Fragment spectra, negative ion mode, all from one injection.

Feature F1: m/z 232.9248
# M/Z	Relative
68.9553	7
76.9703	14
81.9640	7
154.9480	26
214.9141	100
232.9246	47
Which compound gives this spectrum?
Reads as inorganic or metal-containing ion. Elutes at 1086 s. CE 77.

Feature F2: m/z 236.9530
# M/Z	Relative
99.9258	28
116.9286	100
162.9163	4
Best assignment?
Reads as inorganic or metal-containing ion. This scan alone may not settle the call. Elutes at 1087 s. CE 77.

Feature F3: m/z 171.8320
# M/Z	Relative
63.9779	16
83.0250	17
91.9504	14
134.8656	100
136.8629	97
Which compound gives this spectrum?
Reads as inorganic or metal-containing ion. This scan alone may not settle the call. Elutes at 1087 s. CE 77.

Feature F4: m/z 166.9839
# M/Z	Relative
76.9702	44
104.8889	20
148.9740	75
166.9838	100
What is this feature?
Best ion formula, uncertain: C4H7O3S2-. This scan alone may not settle the call. Elutes at 1087 s. CE 77.
Assigned peaks: m/z 76.9702 CHO2S- (C3H6OS lost); m/z 148.9740 C4H5O2S2- (H2O lost); m/z 166.9838 C4H7O3S2- precursor

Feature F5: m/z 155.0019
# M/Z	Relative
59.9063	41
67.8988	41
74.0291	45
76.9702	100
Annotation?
Best ion formula, uncertain: C3H7O5S-. This scan alone may not settle the call. Elutes at 1087 s. CE 77.

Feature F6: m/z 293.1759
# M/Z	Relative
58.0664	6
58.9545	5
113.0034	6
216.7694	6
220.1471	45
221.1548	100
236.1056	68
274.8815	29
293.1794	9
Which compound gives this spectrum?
Tentative formulas, best first: C17H25O4-, score 0.85. Elutes at 1087 s. CE 77.

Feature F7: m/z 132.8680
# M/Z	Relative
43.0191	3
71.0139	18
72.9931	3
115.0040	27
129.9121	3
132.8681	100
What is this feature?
No confident match or formula. Elutes at 1087 s. CE 77.

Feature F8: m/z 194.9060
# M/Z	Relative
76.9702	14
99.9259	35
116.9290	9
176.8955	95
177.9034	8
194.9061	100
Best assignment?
Reads as inorganic or metal-containing ion. Elutes at 1088 s. CE 77.

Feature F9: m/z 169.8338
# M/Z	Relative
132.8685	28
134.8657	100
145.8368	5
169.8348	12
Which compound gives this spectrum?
Reads as inorganic or metal-containing ion. This scan alone may not settle the call. Elutes at 1088 s. CE 77.

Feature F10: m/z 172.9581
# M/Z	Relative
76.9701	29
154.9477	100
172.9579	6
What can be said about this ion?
Best ion formula, uncertain: C2H5O5S2-. This scan alone may not settle the call. Elutes at 1089 s. CE 77.
Assigned peaks: m/z 76.9701 CHO2S- (CH4O3S lost); m/z 154.9477 C2H3O4S2- (H2O lost); m/z 172.9579 C2H5O5S2- precursor

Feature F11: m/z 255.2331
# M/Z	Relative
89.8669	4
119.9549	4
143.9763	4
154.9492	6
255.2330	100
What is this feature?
Best ion formula, uncertain: C16H31O2-. Elutes at 1089 s. CE 77.

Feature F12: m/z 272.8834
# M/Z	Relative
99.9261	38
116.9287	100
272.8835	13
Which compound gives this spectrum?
Reads as inorganic or metal-containing ion. This scan alone may not settle the call. Elutes at 1089 s. CE 77.

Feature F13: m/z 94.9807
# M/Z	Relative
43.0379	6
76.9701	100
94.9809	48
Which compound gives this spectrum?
Ion formula CH3O3S-; adduct and structure open. This scan alone may not settle the call. Elutes at 1089 s. CE 77.
Assigned peaks: m/z 76.9701 CHO2S- (H2O lost); m/z 94.9809 CH3O3S- precursor
Possible structures for CH4O3S [M-H]- (probability): Methanesulfonic acid, CS(=O)(=O)O: 26%; C=S(=O)(O)O: 5%; hydroxymethanesulfinic acid, O=S(O)CO: 3%; not listed: 66%

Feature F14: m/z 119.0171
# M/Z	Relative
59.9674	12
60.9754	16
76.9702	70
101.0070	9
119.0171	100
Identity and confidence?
Best ion formula, uncertain: C4H7O2S-. Class: Sulfonyls. Elutes at 1089 s. CE 77.
Assigned peaks: m/z 60.9754 CHOS- (C3H6O lost); m/z 76.9702 CHO2S- (C3H6 lost); m/z 101.0070 C4H5OS- (H2O lost); m/z 119.0171 C4H7O2S- precursor

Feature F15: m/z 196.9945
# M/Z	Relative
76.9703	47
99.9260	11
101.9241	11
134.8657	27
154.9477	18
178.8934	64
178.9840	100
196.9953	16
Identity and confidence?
Reads as inorganic or metal-containing ion. Elutes at 1089 s. CE 77.

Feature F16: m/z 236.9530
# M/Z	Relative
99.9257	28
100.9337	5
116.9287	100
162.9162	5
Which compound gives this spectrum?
Reads as inorganic or metal-containing ion. This scan alone may not settle the call. Elutes at 1090 s. CE 77.

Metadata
Sample origin: Escherichia coli
Mass spectrometer: Thermo Orbitrap Exploris 240
Run details: material: bacterial cell pellet; strain: clinical isolate; time: 0 h; dose: 4x MIC
Project: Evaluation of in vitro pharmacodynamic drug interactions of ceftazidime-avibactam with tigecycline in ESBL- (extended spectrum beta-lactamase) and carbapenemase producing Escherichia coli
